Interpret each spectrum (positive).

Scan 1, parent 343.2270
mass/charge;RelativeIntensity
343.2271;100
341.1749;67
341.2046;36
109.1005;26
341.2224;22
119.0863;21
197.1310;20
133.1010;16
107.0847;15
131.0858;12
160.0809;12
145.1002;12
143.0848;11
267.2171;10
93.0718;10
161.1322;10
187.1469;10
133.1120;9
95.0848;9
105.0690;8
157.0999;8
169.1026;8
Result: The ion is C22H31O3+. Observed at 8.5 min.

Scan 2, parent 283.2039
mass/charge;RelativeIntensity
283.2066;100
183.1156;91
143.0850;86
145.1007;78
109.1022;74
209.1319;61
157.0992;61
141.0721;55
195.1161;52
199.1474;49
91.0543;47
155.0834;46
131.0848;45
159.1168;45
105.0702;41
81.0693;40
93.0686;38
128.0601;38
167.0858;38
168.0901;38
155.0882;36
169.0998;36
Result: The ion is C20H27O+. Observed at 7.9 min.

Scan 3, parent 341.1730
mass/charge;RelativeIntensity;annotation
341.1727;100;precursor
109.1005;29;C8H13+
105.0708;23;C8H9+
147.1170;21;C11H15+
81.0701;19;C6H9+
119.0889;19;
145.1024;16;
107.0868;14;
131.0851;12;C10H11+
95.0845;12;
287.2450;12;
197.1328;11;C15H17+
323.1631;11;C19H24NaO3+ (H2O lost)
155.0902;11;
143.0835;10;
93.0698;10;C7H9+
123.1157;9;
137.0985;9;
159.1216;9;
171.1169;9;C13H15+
133.0997;8;
239.1765;8;
Result: Best ion formula, uncertain: C19H26NaO4+. This ion alone may not settle the call. (p = 0.86). Observed at 8.6 min.

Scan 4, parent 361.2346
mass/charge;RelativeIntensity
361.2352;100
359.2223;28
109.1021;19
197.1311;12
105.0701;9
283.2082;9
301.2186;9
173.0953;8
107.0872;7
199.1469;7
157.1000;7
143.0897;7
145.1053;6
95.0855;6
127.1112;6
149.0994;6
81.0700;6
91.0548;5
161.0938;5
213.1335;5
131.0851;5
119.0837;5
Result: Best ion formula, uncertain: C20H34NaO4+. Observed at 8.2 min.

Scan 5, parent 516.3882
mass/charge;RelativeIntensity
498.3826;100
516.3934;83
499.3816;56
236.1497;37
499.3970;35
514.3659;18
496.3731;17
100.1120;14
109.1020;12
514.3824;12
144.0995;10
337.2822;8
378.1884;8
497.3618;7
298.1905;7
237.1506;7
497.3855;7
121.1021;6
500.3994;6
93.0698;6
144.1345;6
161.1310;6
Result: Fragments with one fitting formula: 109.1020 C8H13+, 100.1120 C6H14N+, 93.0698 C7H9+. No formula scored well. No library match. Observed at 8.4 min.

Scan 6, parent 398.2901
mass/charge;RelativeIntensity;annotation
285.2219;100;C20H29O+
145.1012;70;C11H13+
199.1477;41;C15H19+
127.1114;39;C8H15O+
157.1004;34;C12H13+
109.1008;32;C8H13+
133.1001;26;
131.0858;25;C10H11+
159.1161;25;C12H15+
119.0855;23;C9H11+
267.2100;22;C20H27+
171.1164;19;C13H15+
303.2314;19;C20H31O2+ (C2H9NO3 lost)
286.2298;18;C20H30O+•
105.0706;18;C8H9+
197.1300;17;
143.0845;17;
187.1475;17;C14H19+
81.0699;16;C6H9+
121.1008;14;C9H13+
155.0866;14;
169.1004;13;C13H13+
Result: C22H40NO5+; most likely C22H36O5 as [M+NH4]+. No structure assigned. (p = 0.77). Observed at 8.4 min.
Possible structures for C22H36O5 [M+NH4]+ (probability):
- C=C1CCC(C(C)CCC(O)C(C)(C)O)C(OC(C)=O)C2C1C=CC2(C)O: 26%
- other: 74%

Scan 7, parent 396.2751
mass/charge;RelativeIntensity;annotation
283.2062;100;C20H27O+
81.0691;82;C6H9+
127.1109;69;C8H15O+
301.2160;57;C20H29O2+ (C2H9NO3 lost)
197.1302;49;
131.0847;41;C10H11+
107.0850;39;C8H11+
284.2072;38;
105.0698;38;C8H9+
119.0847;36;C9H11+
157.1002;34;C12H13+
185.1319;33;C14H17+
133.1029;30;
109.1004;30;C8H13+
299.2093;28;
145.1020;28;C11H13+
135.0834;27;
159.1234;27;
128.1219;25;
302.2302;25;
173.0966;24;C12H13O+
302.2161;22;
Result: Best ion formula, uncertain: C22H38NO5+. A better scan would help confirm this. (p = 0.81). Observed at 8.5 min.

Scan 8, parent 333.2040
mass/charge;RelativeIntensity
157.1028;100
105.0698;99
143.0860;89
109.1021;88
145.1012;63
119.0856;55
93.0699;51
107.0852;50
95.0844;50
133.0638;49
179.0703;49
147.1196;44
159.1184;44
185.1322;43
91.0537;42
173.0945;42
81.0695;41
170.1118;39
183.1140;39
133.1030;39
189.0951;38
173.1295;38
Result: C20H29O4+; most likely C20H28O4 as [M+H]+. No structure assigned. Observed at 7.9 min.

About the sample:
Organism or sample type: Dictyotales
Instrument: UHPLC-ESI-MS qTof
Preparation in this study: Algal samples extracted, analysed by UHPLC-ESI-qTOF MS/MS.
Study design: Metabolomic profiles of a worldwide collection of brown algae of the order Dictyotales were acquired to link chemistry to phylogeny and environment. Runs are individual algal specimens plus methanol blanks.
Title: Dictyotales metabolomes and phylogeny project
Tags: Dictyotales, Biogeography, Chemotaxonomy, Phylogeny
